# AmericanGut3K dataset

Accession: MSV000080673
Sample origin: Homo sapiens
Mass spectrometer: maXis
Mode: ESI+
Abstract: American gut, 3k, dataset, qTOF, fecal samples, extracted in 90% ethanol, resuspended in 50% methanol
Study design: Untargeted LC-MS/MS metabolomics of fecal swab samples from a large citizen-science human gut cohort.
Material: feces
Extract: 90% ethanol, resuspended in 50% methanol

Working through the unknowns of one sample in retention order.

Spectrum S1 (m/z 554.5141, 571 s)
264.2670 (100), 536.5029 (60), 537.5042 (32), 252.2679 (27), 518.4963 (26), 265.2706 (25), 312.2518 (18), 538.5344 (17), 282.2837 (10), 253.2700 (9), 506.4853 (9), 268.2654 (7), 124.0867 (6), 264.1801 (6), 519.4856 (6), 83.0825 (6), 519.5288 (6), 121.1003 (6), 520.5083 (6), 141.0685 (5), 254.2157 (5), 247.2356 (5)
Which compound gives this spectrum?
Likely formula C34H67NO4 ([M+H]+, ion C34H68NO4+). This scan alone may not settle the call.
Peaks: 121.1003 = C9H13+; 141.0685 = C11H9+; 252.2679 = C17H34N+; 264.2670 = C18H34N+; 312.2518 = C18H34NO3+; 536.5029 = C34H66NO3+ loss of H2O

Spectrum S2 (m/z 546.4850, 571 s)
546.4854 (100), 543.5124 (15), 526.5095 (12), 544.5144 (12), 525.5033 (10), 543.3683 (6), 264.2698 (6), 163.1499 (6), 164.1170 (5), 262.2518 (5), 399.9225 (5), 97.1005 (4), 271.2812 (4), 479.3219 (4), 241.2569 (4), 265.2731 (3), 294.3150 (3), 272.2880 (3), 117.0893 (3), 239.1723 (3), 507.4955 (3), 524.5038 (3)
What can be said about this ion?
Ion formula C33H65NNaO3+; adduct and structure open. This ion alone may not settle the call.

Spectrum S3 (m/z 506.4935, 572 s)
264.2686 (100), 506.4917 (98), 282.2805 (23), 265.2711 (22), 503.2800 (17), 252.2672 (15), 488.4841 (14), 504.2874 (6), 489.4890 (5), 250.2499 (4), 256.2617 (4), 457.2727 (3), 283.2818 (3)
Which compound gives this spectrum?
Ion formula C33H64NO2+; adduct and structure open. This scan alone may not settle the call.

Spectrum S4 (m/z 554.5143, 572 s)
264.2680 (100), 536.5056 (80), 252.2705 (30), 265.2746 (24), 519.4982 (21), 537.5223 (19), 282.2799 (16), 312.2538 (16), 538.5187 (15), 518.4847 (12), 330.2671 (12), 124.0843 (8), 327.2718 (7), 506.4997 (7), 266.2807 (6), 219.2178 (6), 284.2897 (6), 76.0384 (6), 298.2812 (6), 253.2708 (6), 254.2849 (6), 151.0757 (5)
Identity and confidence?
Ion formula C34H68NO4+; adduct and structure open. This scan alone may not settle the call.

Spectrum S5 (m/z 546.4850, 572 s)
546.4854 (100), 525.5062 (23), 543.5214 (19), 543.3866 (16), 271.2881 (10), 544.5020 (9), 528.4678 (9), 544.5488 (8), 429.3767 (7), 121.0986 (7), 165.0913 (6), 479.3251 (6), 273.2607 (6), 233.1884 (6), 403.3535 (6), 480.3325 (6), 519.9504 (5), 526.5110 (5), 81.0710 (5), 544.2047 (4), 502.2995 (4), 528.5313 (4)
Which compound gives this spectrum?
Ion formula C33H65NNaO3+; adduct and structure open. This ion alone may not settle the call.

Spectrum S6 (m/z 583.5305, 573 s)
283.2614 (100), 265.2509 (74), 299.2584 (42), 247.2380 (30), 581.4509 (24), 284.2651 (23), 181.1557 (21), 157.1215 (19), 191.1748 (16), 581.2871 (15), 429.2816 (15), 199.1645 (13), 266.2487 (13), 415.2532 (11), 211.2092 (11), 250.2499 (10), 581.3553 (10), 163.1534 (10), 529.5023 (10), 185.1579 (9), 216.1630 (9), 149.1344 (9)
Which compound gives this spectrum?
Likely formula C36H70O5 ([M+H]+, ion C36H71O5+).

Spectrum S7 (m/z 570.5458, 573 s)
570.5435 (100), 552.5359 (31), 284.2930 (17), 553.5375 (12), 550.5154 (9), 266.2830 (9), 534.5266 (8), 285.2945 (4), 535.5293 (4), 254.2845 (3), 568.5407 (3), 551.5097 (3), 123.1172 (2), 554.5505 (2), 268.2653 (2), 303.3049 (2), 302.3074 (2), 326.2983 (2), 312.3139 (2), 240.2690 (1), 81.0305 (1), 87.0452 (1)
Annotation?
Ion formula C35H72NO4+; adduct and structure open. This scan alone may not settle the call.

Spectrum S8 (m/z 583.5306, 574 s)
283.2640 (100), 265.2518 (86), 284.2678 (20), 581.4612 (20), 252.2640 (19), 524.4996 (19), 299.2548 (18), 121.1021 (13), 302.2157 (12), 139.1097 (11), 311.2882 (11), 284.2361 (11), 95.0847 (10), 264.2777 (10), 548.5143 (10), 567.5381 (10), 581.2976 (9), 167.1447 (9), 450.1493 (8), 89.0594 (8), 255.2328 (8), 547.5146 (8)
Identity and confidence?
Likely formula C36H70O5 ([M+H]+, ion C36H71O5+).

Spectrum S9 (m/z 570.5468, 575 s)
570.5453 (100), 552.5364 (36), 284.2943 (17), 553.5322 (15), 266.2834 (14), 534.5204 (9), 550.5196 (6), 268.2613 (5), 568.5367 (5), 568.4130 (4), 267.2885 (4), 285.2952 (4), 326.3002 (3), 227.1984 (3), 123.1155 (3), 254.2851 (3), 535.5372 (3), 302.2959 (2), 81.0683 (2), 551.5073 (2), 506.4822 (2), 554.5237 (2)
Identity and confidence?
Ion formula C35H72NO4+; adduct and structure open. This scan alone may not settle the call.

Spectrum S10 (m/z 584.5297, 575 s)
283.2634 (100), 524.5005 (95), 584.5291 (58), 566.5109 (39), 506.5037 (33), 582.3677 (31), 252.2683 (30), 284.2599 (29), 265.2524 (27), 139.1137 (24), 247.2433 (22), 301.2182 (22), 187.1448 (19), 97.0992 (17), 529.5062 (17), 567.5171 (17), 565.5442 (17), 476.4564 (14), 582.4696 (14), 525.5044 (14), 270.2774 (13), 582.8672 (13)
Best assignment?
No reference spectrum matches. No formula scored well.

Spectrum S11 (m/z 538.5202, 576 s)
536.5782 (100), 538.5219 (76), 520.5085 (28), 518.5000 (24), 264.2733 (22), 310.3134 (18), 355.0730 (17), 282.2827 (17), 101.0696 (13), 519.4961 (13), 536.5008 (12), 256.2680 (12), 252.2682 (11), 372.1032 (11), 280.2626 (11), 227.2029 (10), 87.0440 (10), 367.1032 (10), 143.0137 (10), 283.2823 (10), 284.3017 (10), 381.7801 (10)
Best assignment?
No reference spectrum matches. No formula scored well. Low-mass fragments fit 101.0696 C4H9N2O+, 87.0440 C4H7O2+.

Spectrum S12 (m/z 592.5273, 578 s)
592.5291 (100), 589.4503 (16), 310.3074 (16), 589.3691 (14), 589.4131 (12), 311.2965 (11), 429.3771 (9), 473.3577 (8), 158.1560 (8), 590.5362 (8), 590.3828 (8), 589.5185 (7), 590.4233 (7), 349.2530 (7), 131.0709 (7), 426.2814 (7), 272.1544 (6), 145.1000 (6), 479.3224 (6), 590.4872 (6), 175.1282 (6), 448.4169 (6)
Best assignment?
Best ion formula, uncertain: C37H70NO4+. This scan alone may not settle the call.

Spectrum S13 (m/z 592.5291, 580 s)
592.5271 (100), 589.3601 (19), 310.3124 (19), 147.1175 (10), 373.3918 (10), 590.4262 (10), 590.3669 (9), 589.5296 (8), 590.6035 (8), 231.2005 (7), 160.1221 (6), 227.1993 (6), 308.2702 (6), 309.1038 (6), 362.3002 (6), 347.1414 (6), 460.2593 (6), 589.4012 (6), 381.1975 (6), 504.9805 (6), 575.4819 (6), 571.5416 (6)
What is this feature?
Best ion formula, uncertain: C37H70NO4+. This scan alone may not settle the call.

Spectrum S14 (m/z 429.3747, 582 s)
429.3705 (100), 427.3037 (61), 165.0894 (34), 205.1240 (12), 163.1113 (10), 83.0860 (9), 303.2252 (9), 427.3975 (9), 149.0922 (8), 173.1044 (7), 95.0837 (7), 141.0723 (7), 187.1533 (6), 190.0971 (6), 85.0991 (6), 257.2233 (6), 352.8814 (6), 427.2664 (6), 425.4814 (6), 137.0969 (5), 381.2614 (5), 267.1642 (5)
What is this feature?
Ion formula C29H49O2+; adduct and structure open. This scan alone may not settle the call.

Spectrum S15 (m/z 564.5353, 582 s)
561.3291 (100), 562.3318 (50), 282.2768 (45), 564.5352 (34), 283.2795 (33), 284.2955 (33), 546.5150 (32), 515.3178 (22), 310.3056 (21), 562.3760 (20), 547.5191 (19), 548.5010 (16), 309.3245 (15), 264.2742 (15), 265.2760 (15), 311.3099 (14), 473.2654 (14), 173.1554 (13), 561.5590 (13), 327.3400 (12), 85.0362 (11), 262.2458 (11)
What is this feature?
Best ion formula, uncertain: C36H70NO3+. Much of the strong signal is not assigned to this ion.
